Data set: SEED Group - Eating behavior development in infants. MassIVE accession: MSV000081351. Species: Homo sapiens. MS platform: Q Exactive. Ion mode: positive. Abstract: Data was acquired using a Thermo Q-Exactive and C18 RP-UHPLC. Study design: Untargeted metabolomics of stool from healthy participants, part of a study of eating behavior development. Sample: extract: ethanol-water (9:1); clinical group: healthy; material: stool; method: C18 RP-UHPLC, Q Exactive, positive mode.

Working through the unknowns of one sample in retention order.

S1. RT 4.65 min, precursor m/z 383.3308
{"masses": [60.081, 69.070, 72.081, 79.054, 81.070, 85.029, 93.070, 95.086, 107.086, 109.101, 121.101, 163.148, 255.210, 383.330], "heights": [24, 13, 19, 13, 26, 100, 34, 18, 20, 13, 18, 21, 16, 17], "ion": ["", "C5H9+", "", "C6H7+", "C6H9+", "", "C7H9+", "C7H11+", "C8H11+", "C8H13+", "C9H13+", "C12H19+", "C19H27+", "C27H43O+ (precursor)"]}
ID: Ion formula probably C27H43O+.
Chance of each structure: 0.11 7alpha,25-dihydroxycholesterol, CC(CCCC(C)(C)O)C1CCC2C3C(O)C=C4CC(O)CCC4(C)C3CCC12C as [M+H-2H2O]+; 0.07 alfacalcidol, C=C1C(=CC=C2CCCC3(C)C2CCC3C(C)CCCC(C)C)CC(O)CC1O as [M+H-H2O]+; 0.06 cholest-5-ene-3beta,7alpha,26-triol, CC(CO)CCCC(C)C1CCC2C3C(O)C=C4CC(O)CCC4(C)C3CCC12C as [M+H-2H2O]+; 0.04 zymosterone, CC(C)=CCCC(C)C1CCC2C3=C(CCC21C)C1(C)CCC(=O)CC1CC3 as [M+H]+; 0.72 not listed

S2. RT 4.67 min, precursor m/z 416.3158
{"masses": [76.039, 81.070, 85.065, 89.060, 95.085, 109.101, 135.117, 159.117, 161.132, 242.121, 288.126, 323.273, 341.284, 416.316], "heights": [100, 22, 21, 34, 22, 19, 28, 28, 18, 24, 26, 33, 28, 32], "ion": ["C2H6NO2+", "C6H9+", "C5H9O+", "", "C7H11+", "C8H13+", "C10H15+", "C12H15+", "C12H17+", "", "", "C24H35+ loss of C2H7NO3", "C24H37O+ loss of C2H5NO2", "C26H42NO3+ (precursor)"]}
ID: [M+H-H2O]+ of C26H43NO4; best candidate, uncertain: Glycolithocholic acid, CC(CCC(=O)NCC(=O)O)C1CCC2C3CCC4CC(O)CCC4(C)C3CCC12C. Likely class: Steroids and steroid derivatives.
Chance of each structure for C26H43NO4 [M+H-H2O]+: 0.61 Glycolithocholic acid, CC(CCC(=O)NCC(=O)O)C1CCC2C3CCC4CC(O)CCC4(C)C3CCC12C; 0.39 not listed

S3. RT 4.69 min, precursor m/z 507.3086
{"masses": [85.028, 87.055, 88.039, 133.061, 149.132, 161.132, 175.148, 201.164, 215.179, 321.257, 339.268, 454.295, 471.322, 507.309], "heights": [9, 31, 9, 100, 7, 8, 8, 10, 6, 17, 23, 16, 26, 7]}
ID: Fragments with one fitting formula: 161.132 C12H17+, 149.132 C11H17+, 88.039 C3H6NO2+, 87.055 C3H7N2O+, 85.028 C4H5O2+.

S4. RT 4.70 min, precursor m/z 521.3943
{"masses": [83.060, 84.044, 84.081, 129.066, 129.102, 130.050, 130.086, 147.076, 147.113, 321.257, 339.268, 485.338, 503.391, 521.395], "heights": [20, 24, 58, 91, 48, 100, 36, 96, 30, 26, 30, 23, 35, 43], "ion": ["C4H7N2+", "C4H6NO+", "C5H10N+", "C5H9N2O2+", "C6H13N2O+", "C5H8NO3+", "C6H12NO2+", "C5H11N2O3+", "C6H15N2O2+", "", "", "", "", "C30H53N2O5+ (precursor)"]}
ID: Likely formula C30H52N2O5 ([M+H]+, ion C30H53N2O5+).

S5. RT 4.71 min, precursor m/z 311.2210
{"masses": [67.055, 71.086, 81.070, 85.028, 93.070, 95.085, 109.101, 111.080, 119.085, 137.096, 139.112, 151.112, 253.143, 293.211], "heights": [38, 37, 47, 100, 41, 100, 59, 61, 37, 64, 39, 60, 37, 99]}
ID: Mass differences fit H2O to 293.211. Fragments with one fitting formula: 151.112 C10H15O+, 139.112 C9H15O+, 137.096 C9H13O+, 119.085 C9H11+, 111.080 C7H11O+, 109.101 C8H13+, 95.085 C7H11+, 93.070 C7H9+, 85.028 C4H5O2+, 81.070 C6H9+, 71.086 C5H11+, 67.055 C5H7+.

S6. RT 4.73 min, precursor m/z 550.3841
{"masses": [70.065, 73.029, 81.070, 86.096, 89.060, 95.085, 133.086, 159.076, 347.274, 365.283, 496.379, 497.336, 514.389, 532.400], "heights": [33, 32, 38, 62, 100, 39, 48, 86, 48, 37, 42, 89, 71, 58], "ion": ["C4H8N+", "C3H5O2+", "C6H9+", "C5H12N+", "", "C7H11+", "", "C6H11N2O3+", "", "", "", "C30H45N2O4+ loss of 2 H2O + NH3", "", ""]}
ID: Ion formula probably C30H52N3O6+.

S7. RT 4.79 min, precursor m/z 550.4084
{"masses": [86.096, 88.039, 89.060, 145.101, 148.004, 158.118, 175.119, 199.148, 347.273, 365.285, 496.380, 514.390, 532.399, 550.407], "heights": [29, 24, 19, 18, 21, 15, 20, 24, 31, 19, 24, 36, 31, 100], "ion": ["C5H12N+", "C3H6NO2+", "", "C11H13+", "", "C8H16NO2+", "", "C15H19+", "", "", "C32H50NO3+ loss of 3 H2O", "C32H52NO4+ loss of 2 H2O", "C32H54NO5+ loss of H2O", "C32H56NO6+ (precursor)"]}
ID: Ion formula probably C32H56NO6+.

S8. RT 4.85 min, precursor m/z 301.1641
{"masses": [55.055, 79.054, 81.070, 89.060, 93.070, 105.070, 107.086, 121.101, 122.104, 133.086, 149.096, 162.136, 180.102, 283.173], "heights": [9, 62, 12, 29, 81, 9, 13, 100, 15, 15, 12, 12, 19, 10], "ion": ["C4H7+", "C6H7+", "C6H9+", "C4H9O2+", "C7H9+", "C8H9+", "C8H11+", "C9H13+", "", "", "C10H13O+", "", "", ""]}
ID: Likely formula C15H24O6 ([M+H]+, ion C15H25O6+).
